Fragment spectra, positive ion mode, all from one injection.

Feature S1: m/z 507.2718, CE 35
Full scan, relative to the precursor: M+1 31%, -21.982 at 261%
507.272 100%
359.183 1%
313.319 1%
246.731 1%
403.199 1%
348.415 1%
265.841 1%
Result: The ion is C29H40NaO6+. Another ion of the same compound would help confirm this. Eluted at 9.4 min.

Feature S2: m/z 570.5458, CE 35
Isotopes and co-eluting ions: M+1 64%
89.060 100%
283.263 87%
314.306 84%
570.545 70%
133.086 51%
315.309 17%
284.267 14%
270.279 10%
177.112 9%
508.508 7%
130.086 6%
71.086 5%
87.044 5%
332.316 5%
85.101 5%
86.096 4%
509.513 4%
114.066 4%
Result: Tentative composition C35H72NO4+. Confidence 0.80. Eluted at 9.7 min.
Fragment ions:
- 71.086 = C5H11+
- 85.101 = C6H13+
- 86.096 = C5H12N+
- 87.044 = C4H7O2+
- 130.086 = C6H12NO2+
- 270.279 = C17H36NO+
- 283.263 = C18H35O2+
- 314.306 = C19H40NO2+
- 332.316 = C19H42NO3+
- 508.508 = C33H66NO2+
- 570.545 = precursor

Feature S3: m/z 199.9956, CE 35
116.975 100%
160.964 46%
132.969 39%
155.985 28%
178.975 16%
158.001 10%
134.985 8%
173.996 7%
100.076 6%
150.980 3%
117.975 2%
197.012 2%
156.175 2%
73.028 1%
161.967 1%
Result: Likely inorganic or metal-containing ion. Confidence 0.80. The spectrum may be mixed. Eluted at 9.7 min.

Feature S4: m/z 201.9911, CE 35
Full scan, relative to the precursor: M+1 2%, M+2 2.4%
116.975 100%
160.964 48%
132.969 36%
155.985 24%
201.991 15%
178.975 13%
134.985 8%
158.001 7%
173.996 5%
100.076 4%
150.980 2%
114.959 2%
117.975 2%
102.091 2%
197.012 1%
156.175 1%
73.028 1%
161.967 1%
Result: Likely inorganic or metal-containing ion. Confidence 0.80. Eluted at 9.8 min.

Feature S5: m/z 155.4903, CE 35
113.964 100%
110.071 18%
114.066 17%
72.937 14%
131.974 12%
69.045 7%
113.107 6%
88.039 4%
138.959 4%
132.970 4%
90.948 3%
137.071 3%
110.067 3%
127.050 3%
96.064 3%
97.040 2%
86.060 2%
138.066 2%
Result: No annotation. Eluted at 9.8 min.

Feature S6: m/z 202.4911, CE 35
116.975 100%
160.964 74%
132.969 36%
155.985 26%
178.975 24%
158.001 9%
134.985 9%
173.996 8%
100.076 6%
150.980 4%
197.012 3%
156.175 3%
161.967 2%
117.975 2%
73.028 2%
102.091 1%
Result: Likely inorganic or metal-containing ion. Confidence 0.80. Eluted at 9.8 min.

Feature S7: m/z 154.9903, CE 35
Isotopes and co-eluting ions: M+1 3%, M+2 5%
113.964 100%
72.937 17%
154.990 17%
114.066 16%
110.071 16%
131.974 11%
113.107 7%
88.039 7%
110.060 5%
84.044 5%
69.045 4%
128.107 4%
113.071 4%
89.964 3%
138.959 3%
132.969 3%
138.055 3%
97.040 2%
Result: Likely inorganic or metal-containing ion. A better scan would help confirm this. Confidence 0.78. Eluted at 9.8 min.

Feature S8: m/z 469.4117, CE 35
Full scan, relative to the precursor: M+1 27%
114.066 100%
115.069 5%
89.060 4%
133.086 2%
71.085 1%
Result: Candidate ion formulas, none certain: C26H53N4O3+ 0.75. The first would be C26H52N4O3 as [M+H]+. Low-mass fragments fit 114.066 C4H8N3O+. Eluted at 9.8 min.

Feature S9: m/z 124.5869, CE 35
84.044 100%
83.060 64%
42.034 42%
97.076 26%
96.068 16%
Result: Unknown. Eluted at 10.0 min.

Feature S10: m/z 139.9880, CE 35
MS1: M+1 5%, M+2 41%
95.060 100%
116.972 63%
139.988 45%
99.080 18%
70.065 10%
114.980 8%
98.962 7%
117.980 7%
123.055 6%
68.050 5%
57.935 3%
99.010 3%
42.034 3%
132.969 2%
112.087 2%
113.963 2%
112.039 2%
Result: Unassigned. Eluted at 10.7 min.

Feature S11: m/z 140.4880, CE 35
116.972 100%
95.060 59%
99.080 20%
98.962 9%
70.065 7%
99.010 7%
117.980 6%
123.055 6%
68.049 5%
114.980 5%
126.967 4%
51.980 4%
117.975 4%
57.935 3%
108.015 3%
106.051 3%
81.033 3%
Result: Unassigned. Eluted at 11.1 min.

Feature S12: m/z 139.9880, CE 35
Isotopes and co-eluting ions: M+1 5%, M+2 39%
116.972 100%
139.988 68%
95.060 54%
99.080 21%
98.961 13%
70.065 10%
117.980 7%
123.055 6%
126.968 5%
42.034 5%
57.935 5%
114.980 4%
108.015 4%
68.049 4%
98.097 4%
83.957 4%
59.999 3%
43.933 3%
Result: Not annotated. Eluted at 11.5 min.

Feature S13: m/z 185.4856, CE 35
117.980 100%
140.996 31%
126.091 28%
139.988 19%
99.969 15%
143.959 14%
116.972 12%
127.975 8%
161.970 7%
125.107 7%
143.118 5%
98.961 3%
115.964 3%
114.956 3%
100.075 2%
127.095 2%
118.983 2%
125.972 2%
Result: Unassigned. Eluted at 11.5 min.

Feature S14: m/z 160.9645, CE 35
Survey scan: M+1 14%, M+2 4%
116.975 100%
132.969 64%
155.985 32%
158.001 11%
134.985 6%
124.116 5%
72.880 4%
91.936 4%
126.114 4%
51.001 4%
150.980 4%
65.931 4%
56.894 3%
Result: Likely inorganic or metal-containing ion. Confidence 0.80. Eluted at 12.0 min.

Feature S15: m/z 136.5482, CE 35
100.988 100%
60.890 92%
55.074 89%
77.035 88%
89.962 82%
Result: Likely inorganic or metal-containing ion. Confidence 0.65. Eluted at 12.6 min.

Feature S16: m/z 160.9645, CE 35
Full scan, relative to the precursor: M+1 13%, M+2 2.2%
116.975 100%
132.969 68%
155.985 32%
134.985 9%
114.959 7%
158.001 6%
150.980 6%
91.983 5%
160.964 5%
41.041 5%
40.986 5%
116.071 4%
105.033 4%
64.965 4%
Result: Likely inorganic or metal-containing ion. Confidence 0.80. Eluted at 12.9 min.

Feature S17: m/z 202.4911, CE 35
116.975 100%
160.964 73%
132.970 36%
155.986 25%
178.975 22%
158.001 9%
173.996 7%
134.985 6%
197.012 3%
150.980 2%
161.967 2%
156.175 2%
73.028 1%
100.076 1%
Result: Likely inorganic or metal-containing ion. Confidence 0.80. Eluted at 13.2 min.

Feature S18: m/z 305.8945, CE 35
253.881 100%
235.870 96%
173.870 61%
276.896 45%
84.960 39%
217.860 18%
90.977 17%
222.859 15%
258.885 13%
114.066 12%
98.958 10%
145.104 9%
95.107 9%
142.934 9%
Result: Likely inorganic or metal-containing ion. Confidence 0.65. Eluted at 14.1 min.

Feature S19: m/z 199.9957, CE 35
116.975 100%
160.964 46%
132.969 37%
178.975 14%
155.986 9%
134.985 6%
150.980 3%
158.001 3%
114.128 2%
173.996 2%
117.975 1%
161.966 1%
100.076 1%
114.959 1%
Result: Likely inorganic or metal-containing ion. Confidence 0.80. The spectrum may be mixed. Eluted at 14.3 min.

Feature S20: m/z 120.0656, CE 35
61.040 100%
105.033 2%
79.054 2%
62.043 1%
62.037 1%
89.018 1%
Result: Tentative composition C4H10NO3+. Some main peaks are unassigned, so the spectrum may be mixed. The spectrum may be mixed. Eluted at 14.9 min.

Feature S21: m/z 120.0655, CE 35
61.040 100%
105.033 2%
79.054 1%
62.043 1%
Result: Tentative composition C4H10NO3+. Some main peaks are unassigned, so the spectrum may be mixed. The spectrum may be mixed. Eluted at 15.2 min.

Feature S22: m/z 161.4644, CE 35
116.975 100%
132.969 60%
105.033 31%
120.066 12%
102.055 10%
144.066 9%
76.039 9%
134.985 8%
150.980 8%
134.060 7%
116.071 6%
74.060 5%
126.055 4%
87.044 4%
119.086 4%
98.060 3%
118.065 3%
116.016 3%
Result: Not annotated. Eluted at 15.5 min.

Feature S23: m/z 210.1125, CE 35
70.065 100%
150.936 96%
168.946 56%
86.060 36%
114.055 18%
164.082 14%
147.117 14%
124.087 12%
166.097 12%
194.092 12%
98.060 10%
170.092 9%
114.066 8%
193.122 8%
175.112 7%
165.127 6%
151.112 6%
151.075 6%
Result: Tentative composition C11H16NO3+. The spectrum may be mixed. Eluted at 15.6 min.

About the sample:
MS platform: Thermo Orbitrap Exploris 480
Study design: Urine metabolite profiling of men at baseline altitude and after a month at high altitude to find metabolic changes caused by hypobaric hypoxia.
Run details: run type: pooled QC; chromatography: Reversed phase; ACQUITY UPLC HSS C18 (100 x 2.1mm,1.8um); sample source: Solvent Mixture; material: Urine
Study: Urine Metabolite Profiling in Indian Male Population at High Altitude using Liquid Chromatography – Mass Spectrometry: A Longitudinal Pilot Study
